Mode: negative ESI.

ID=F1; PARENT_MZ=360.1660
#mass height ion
57.041 11
59.014 100 C2H3O2-
71.014 16 C3H3O2-
101.024 13 C4H5O3-
226.112 11
323.657 14
Result: Ion formula probably C16H26NO8-. (p = 0.52). CE 27.5.

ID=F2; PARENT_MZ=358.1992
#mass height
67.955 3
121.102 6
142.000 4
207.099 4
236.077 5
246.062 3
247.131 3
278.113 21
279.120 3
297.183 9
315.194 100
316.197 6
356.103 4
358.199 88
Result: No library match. Formula candidates: C17H32N3OS2- (score 0.16, explains 43%). Mass differences fit HNCO to 315.194. Fragments with one fitting formula: 121.102 C9H13-. CE 27.5.

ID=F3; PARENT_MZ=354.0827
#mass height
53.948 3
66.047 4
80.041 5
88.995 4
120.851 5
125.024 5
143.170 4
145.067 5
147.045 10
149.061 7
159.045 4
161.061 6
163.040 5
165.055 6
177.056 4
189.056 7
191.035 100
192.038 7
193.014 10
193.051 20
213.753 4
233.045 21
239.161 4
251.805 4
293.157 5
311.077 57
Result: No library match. Formula candidates: C15H16NO9- (score 0.89, explains 62%). If right, neutral C15H17NO9, [M-H]-. Assuming C15H16NO9-: assigned ions: 311.077 C14H15O8-, 233.045 C12H9O5-, 193.051 C10H9O4-, 193.014 C9H5O5-, 191.035 C10H7O4-, 189.056 C11H9O3-, 177.056 C10H9O3-, 165.055 C9H9O3-, 163.040 C9H7O3-, 161.061 C10H9O2-, 159.045 C10H7O2-, 149.061 C9H9O2-, 147.045 C9H7O2-, 145.067 C10H9O-, 125.024 C6H5O3-. Mass differences fit HNCO to 311.077. CE 27.5.

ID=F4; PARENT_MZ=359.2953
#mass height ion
55.019 7 C3H3O-
95.050 3 C6H7O-
122.037 1
136.053 2 C8H8O2-•
149.060 2 C9H9O2-
163.077 1 C10H11O2-
191.108 1 C12H15O2-
219.139 1 C14H19O2-
303.269 2 C21H35O- loss of C3H4O
315.306 1 C23H39- loss of CO2
331.264 3 C22H35O2- loss of C2H4
357.279 1
359.295 100 C24H39O2- precursor
Result: Tentatively 5-[(Z)-heptadec-8-enyl]-2-methylbenzene-1,3-diol, CCCCCCCCC=CCCCCCCCc1cc(O)c(C)c(O)c1 or a related isomer (C24H40O2, [M-H]-). Likely class: Phenols. (p = 0.59). CE 27.5.
Ranked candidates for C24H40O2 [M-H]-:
- 5-[(Z)-heptadec-8-enyl]-2-methylbenzene-1,3-diol, CCCCCCCCC=CCCCCCCCc1cc(O)c(C)c(O)c1 59%
- none of these 41%

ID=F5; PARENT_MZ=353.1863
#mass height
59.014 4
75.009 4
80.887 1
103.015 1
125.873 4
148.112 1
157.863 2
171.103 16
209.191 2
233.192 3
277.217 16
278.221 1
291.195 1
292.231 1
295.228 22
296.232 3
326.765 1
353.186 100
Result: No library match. No confident formula. Fragments with one fitting formula: 171.103 C9H15O3-, 75.009 C2H3O3-, 59.014 C2H3O2-. CE 27.5.

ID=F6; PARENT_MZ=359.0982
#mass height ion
59.014 87 C2H3O2-
71.014 39 C3H3O2-
85.029 7 C4H5O2-
89.024 35 C3H5O3-
95.014 4
101.024 20 C4H5O3-
113.025 16 C5H5O3-
119.035 10 C4H7O4-
121.030 8 C7H5O2-
123.009 17
137.024 8 C7H5O3-
138.032 13 C7H6O3-•
139.004 3
153.056 16 C8H9O3-
166.999 11
181.014 5 C8H5O5-
182.022 33 C8H6O5-•
195.066 3
196.037 5
197.046 100 C9H9O5-
197.082 4 C10H13O4-
198.050 4
211.062 11 C10H11O5-
224.033 4
239.056 35 C11H11O6-
269.067 4 C12H13O7- loss of C3H6O3
299.077 7 C13H15O8- loss of C2H4O2
359.098 100 C15H19O10- precursor
Result: Tentatively COc1cc(C(=O)OCC2OC(O)C(O)C(O)C2O)cc(OC)c1O or a related isomer (C15H20O10, [M-H]-). Likely class: Tannins. (p = 0.64). CE 27.5.
Ranked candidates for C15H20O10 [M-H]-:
- COc1cc(C(=O)OCC2OC(O)C(O)C(O)C2O)cc(OC)c1O 64%
- none of these 36%

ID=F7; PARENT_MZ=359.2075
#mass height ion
123.045 2
130.998 3
193.161 4 C13H21O-
195.175 100 C13H23O-
196.179 7
227.202 25 C14H27O2-
239.165 4
255.197 28 C15H27O3-
283.191 31 C16H27O4- loss of C2H4O3
284.195 3
341.197 5 C18H29O6- loss of H2O
Result: Tentatively CCCCCCCCCCC(C(=O)O)C(O)(CCC(=O)OC)C(=O)O or a related isomer (C18H32O7, [M-H]-). (p = 0.58). CE 27.5.

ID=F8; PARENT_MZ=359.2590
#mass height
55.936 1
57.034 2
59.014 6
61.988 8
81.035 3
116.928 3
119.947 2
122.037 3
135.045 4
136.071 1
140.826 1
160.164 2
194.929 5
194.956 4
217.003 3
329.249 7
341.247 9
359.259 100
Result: Ion formula C23H35O3-; adduct and structure open. CE 27.5.

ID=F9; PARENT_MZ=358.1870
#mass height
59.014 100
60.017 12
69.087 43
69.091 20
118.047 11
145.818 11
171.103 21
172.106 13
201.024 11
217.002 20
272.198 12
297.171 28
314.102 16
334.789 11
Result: Ion formula probably C17H28NO7-. CE 27.5.

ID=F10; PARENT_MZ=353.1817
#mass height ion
59.014 100 C2H3O2-
61.988 8
71.014 3
101.024 4
161.046 3
191.035 4 C10H7O4-
205.051 15
233.045 19
293.160 9 C13H25O7- loss of C2H4O2
Result: Likely formula C13H26O7 ([M+CH3COO]-, ion C15H29O9-). (p = 0.82). CE 27.5.

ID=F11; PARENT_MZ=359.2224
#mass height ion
61.988 2
79.055 3 C6H7-
81.034 4 C5H5O-
95.050 3 C6H7O-
108.022 2
122.037 7 C7H6O2-•
123.045 20 C7H7O2-
136.054 3
137.061 11 C8H9O2-
151.040 2 C8H7O3-
152.011 2
153.016 2
191.035 2 C10H7O4-
266.184 2
275.201 4 C18H27O2- loss of C4H4O2
277.218 3 C18H29O2- loss of C4H2O2
293.177 7 C17H25O4- loss of C5H6
294.179 38
295.181 2
301.181 3 C19H25O3- loss of C3H6O
303.232 8 C20H31O2- loss of C2O2
304.236 4
315.233 4 C21H31O2- loss of CO2
318.218 5
318.249 2
331.228 8 C21H31O3- loss of CO
341.213 3 C22H29O3- loss of H2O
359.222 100 C22H31O4- precursor
Result: Likely formula C22H32O4 ([M-H]-, ion C22H31O4-). (p = 0.93). CE 27.5.
Ranked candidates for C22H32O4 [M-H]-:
- CC1(C)CCCC2(C)C1CCC(C)(O)C2Cc1cc(O)cc(O)c1C=O 6%
- Epoxypholamin B, CC1=CC(O)C2(CC3C(C)=CCC4C(C)(CO)CCCC34C)OC2C1=O 5%
- none of these 89%

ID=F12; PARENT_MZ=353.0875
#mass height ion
59.014 3
119.050 5 C8H7O-
161.061 8 C10H9O2-
163.040 2
191.035 4 C10H7O4-
203.035 7 C11H7O4-
204.042 4
205.051 67 C11H9O4-
206.054 4
215.035 2
217.051 6 C12H9O4-
231.030 2
233.045 100 C12H9O5-
234.049 7
245.045 11 C13H9O5-
263.056 24 C13H11O6- loss of C3H6O3
353.088 60 C16H17O9- precursor
Result: Tentatively Biflorin, Cc1cc(=O)c2c(O)c(C3OC(CO)C(O)C(O)C3O)c(O)cc2o1 or a related isomer (C16H18O9, [M-H]-). (p = 0.52). CE 27.5.
Ranked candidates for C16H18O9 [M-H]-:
- Biflorin, Cc1cc(=O)c2c(O)c(C3OC(CO)C(O)C(O)C3O)c(O)cc2o1 25%
- Isobiflorin, Cc1cc(=O)c2c(O)cc(O)c(C3OC(CO)C(O)C(O)C3O)c2o1 5%
- none of these 70%

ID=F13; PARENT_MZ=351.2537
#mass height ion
87.045 7 C4H7O2-
96.022 3
124.017 7
152.011 7
166.027 2
263.238 3
265.181 6 C16H25O3- loss of C5H10O
293.176 100 C17H25O4- loss of C4H10
294.181 24
307.264 13 C20H35O2- loss of CO2
Result: Likely formula C21H36O4 ([M-H]-, ion C21H35O4-). (p = 0.85). CE 27.5.

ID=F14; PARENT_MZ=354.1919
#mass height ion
68.998 2 C3HO2-
69.921 3
93.993 2 C4NO2-
99.926 5
109.017 5 C5H3NO2-•
122.025 2 C6H4NO2-
123.009 2
137.012 2
141.868 2
150.020 2 C7H4NO3-
151.027 2 C7H5NO3-•
167.144 2 C11H19O-
181.014 5 C8H5O5-
192.176 4 C13H22N-
220.171 5 C14H22NO-
222.150 8 C13H20NO2-
236.166 23 C14H22NO2-
237.149 2
249.137 4 C14H19NO3-•
250.145 17 C14H20NO3-
264.160 6 C15H22NO3- loss of C3H6O3
266.177 2
281.163 3 C15H23NO4-•
294.171 10 C16H24NO4- loss of C2H4O2
295.179 2
322.166 4 C17H24NO5- loss of CH4O
326.198 2 C17H28NO5- loss of CO
354.193 100 C18H28NO6- precursor
Result: Ion formula probably C18H28NO6-. (p = 0.84). CE 27.5.

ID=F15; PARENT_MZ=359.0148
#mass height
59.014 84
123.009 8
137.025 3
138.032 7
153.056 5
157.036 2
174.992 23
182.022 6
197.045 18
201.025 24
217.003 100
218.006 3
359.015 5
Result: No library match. No confident formula. Fragments with one fitting formula: 153.056 C8H9O3-, 59.014 C2H3O2-. CE 27.5.

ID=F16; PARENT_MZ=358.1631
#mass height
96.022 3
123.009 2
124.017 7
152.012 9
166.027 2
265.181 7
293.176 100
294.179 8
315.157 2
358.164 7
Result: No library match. Formula candidates: C13H29NO8P- (score 0.10, explains 87%). CE 27.5.

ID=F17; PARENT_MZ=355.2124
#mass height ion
61.988 3
70.052 5
80.027 3
83.050 3
181.929 2
221.191 5 C15H25O-
223.207 100 C15H27O-
224.209 8
267.196 5 C16H27O3- loss of C3H4O3
283.228 84 C17H31O3- loss of C2O3
284.231 6
Result: Ion formula probably C19H31O6-. (p = 0.75). CE 27.5.

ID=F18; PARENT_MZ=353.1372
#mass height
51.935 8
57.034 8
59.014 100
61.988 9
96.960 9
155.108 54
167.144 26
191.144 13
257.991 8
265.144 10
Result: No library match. No confident formula. Fragments with one fitting formula: 167.144 C11H19O-, 155.108 C9H15O2-, 59.014 C2H3O2-, 57.034 C3H5O-. CE 27.5.

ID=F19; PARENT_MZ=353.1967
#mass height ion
57.035 4 C3H5O-
59.014 3
71.050 16 C4H7O-
73.029 4 C3H5O2-
78.959 2
83.050 2
85.066 2
112.017 2
113.097 16 C7H13O-
125.097 5 C8H13O-
152.996 4
225.187 2
253.217 100 C16H29O2- loss of C3O4
254.221 8
265.198 2
281.213 3
291.196 4
309.207 43 C18H29O4- loss of CO2
310.211 3
Result: Ion formula probably C19H29O6-. (p = 0.81). CE 27.5.

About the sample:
Species named by the depositors: Ardisia japonica
Acquired on: Q Exactive
Dataset: Reference metabolome of Ardisia japonica, several tissues, redundant spectra removed
